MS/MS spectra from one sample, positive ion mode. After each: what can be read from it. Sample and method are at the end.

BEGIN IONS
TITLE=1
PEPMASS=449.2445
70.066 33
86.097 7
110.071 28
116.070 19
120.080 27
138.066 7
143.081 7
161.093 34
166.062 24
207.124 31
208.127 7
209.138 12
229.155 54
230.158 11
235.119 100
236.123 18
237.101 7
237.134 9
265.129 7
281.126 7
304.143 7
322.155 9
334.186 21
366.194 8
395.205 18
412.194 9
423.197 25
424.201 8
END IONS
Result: Likely magnesium adduct ion: MgC17H37N4O8+. Retention 246 s.

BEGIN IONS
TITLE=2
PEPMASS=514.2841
116.068 14
126.021 84 C2H8NO3S+
131.086 17 C10H11+
145.104 15 C8H17S+
148.004 21
157.100 19 C12H13+
159.117 19 C12H15+
173.094 24
175.111 15 C12H15O+
185.132 17 C14H17+
197.130 17
199.149 20 C15H19+
208.063 27 C7H14NO4S+
209.134 58
211.145 24
227.143 75 C16H19O+
253.161 19 C15H25OS+
271.059 100 C15H11O5+
293.193 16 C18H29OS+
317.228 44
318.226 15 C20H32NS+
333.222 42 C24H29O+
335.235 69
336.238 40 C16H34NO6+
351.233 79
352.233 17 C16H34NO7+
460.252 58 C26H38NO4S+ (loss of 3 H2O)
476.243 32
END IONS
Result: C26H44NO7S+; most likely C26H43NO7S as [M+H]+. No structure assigned. Retention 248 s.
Ranked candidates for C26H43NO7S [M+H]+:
  7-oxo-taurodeoxycholate, CC(CCC(=O)NCCS(=O)(=O)O)C1CCC2C3C(=O)CC4CC(O)CCC4(C)C3CC(O)C12C (0.30)
  CC(CCC(=O)NCCS(=O)(=O)O)C1CCC23C4C(CC(O)C12C)C1(C)CCC(O)CC1CC43O (0.06)
  CC(CCC(=O)NCCS(=O)(=O)O)C1CC(O)C2=C3CCC4CC(O)CCC4(C)C3CC(O)C21C (in silico) (0.04)
  CC(CCC(=O)NCCS(=O)(=O)O)C1CCC2(O)C3C(O)CC4CC(O)CCC4(C)C3C=CC12C (in silico) (0.03)
  something else (0.57)

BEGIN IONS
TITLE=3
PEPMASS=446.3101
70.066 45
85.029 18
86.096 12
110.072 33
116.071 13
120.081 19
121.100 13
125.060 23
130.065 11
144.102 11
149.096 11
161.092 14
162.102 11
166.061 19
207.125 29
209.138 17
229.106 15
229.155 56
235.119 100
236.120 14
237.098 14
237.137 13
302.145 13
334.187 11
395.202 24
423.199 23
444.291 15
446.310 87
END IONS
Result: Ion formula probably C23H44NO7+. This scan alone may not settle the call. Retention 250 s.

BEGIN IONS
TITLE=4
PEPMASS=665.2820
116.071 16 C5H10NO2+
129.103 12 C6H13N2O+
140.071 21 C7H10NO2+
155.083 16
159.094 14
173.092 23 C7H13N2O3+
189.087 13 C7H13N2O4+
203.033 13 C11H7O4+
204.064 29 C9H8N4O2+•
206.082 14 C11H12NO3+
207.065 14 C11H11O4+
230.111 15
285.120 22 C11H17N4O5+
299.142 13 C20H17N3+•
301.120 14
303.133 27 C16H19N2O4+
313.120 50
314.125 20
319.131 15 C19H17N3O2+•
345.147 20 C21H19N3O2+•
416.159 13 C24H22N3O4+
474.167 80 C26H24N3O6+
475.171 62 C23H27N2O9+
476.179 35 C23H28N2O9+•
506.196 13 C32H28NO5+
615.246 100 C33H35N4O8+ (loss of CH6O2)
616.251 24
617.248 16
END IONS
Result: C34H41N4O10+; most likely C34H40N4O10 as [M+H]+. No structure assigned. Likely class: Tetrapyrroles and derivatives. Retention 253 s.

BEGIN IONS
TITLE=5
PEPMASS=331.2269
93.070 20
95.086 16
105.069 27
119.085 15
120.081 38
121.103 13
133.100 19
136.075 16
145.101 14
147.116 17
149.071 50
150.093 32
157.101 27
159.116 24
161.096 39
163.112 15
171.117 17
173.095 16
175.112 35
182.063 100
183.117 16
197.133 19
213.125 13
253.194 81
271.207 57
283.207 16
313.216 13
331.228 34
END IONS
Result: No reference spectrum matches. No confident formula. Mass differences fit H2O to 313.216, C2H4O2 to 271.207. Fragments with one fitting formula: 171.117 C13H15+, 163.112 C11H15O+, 159.116 C12H15+, 157.101 C12H13+, 145.101 C11H13+, 120.081 C8H10N+, 119.085 C9H11+, 105.069 C8H9+, 95.086 C7H11+, 93.070 C7H9+. Possible markers: 120.081 (phenylalanine immonium). Retention 254 s.

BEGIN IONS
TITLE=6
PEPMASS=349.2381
95.086 11 C7H11+
105.070 11 C8H9+
107.084 23
119.087 18
121.102 13 C9H13+
133.100 13 C10H13+
143.085 18 C11H11+
145.101 24 C11H13+
147.117 22 C11H15+
149.133 39 C11H17+
157.103 16
159.117 26 C12H15+
161.097 33 C11H13O+
171.117 13 C13H15+
173.096 14 C12H13O+
175.111 29
185.094 12
253.196 100 C19H25+ (loss of C2H8O4)
254.200 17
265.196 15 C20H25+ (loss of CH8O4)
269.189 12
271.061 12
271.207 48
283.207 17
295.204 15
313.217 22 C21H29O2+ (loss of 2 H2O)
331.228 27 C21H31O3+ (loss of H2O)
349.238 12 C21H33O4+ (precursor)
END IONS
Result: C21H33O4+; most likely C21H32O4 as [M+H]+. No structure assigned. Retention 254 s.
Ranked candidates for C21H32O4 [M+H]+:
  CC(=O)C1(O)CCC2C3CCC4CC(O)CCC4(C)C3C(=O)CC21C (0.44)
  Alfadolone, CC12CC(=O)C3C(CCC4CC(O)CCC43C)C1CCC2C(=O)CO (0.30)
  CC(=O)C1(O)CCC2C3CC(=O)C4CC(O)CCC4(C)C3CCC21C (0.06)
  something else (0.20)

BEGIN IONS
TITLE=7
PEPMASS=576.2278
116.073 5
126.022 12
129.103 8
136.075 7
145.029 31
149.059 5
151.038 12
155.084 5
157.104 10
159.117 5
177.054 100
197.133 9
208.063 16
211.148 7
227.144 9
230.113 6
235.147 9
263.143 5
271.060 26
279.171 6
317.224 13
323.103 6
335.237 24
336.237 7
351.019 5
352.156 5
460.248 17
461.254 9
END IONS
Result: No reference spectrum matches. No confident formula. Fragments with one fitting formula: 159.117 C12H15+, 136.075 C8H10NO+, 129.103 C6H13N2O+. Retention 256 s.

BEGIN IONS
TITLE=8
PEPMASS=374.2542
69.071 5 C5H9+
83.087 4
85.029 12 C4H5O2+
93.071 15 C7H9+
95.086 7 C7H11+
97.065 17 C6H9O+
107.086 15 C8H11+
109.101 11 C8H13+
111.080 8 C7H11O+
113.098 6
127.112 33 C8H15O+
128.115 6
132.009 6
135.117 74 C10H15+
136.121 9
144.102 18 C7H14NO2+
145.032 6
149.133 6 C11H17+
153.127 35 C10H17O+
154.129 4
171.137 19
188.074 18
195.139 6
213.075 5
297.171 26
298.172 4
315.182 4
374.254 100 C19H36NO6+ (precursor)
END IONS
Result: C19H36NO6+; most likely C19H35NO6 as [M+H]+. No structure assigned. Retention 260 s.
Ranked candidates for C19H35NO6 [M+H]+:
  CCCCCC(O)C1CCC(CC(=O)OC(CC(=O)[O-])C[N+](C)(C)C)O1 (in silico) (0.12)
  something else (0.88)

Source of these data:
Species: Acinonyx jubatus
MS platform: maXis
Treatment: original diet (Special Beef)
Health: healthy
Method: C18 positive ESI maXis
Material: feces
Study: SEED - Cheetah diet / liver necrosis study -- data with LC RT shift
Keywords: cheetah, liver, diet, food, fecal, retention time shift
